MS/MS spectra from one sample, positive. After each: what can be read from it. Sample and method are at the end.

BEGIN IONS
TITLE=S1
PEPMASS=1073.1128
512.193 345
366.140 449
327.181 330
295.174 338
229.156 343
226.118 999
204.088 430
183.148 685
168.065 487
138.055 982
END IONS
No confident formula. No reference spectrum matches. RT = 295 s

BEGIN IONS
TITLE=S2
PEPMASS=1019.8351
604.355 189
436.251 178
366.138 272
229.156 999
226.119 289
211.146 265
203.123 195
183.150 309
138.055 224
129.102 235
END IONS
No confident formula. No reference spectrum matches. RT = 302 s

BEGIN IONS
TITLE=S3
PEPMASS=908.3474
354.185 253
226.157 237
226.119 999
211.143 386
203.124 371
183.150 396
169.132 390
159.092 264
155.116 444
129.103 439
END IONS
No confident formula. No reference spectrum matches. RT = 302 s

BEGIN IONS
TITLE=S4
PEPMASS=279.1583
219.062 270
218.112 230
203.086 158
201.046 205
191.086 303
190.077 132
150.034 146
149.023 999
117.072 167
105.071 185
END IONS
Best ion formula, uncertain: C16H23O4+. Much of the strong signal is not assigned to this ion. RT = 632 s

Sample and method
Organism or sample type: Homo sapiens
Acquired on: maXis
Study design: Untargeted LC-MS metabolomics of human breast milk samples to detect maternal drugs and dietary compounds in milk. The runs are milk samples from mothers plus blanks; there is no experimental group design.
Material: breast milk
Method: RPLC positive mode, maXis impact HD
Study: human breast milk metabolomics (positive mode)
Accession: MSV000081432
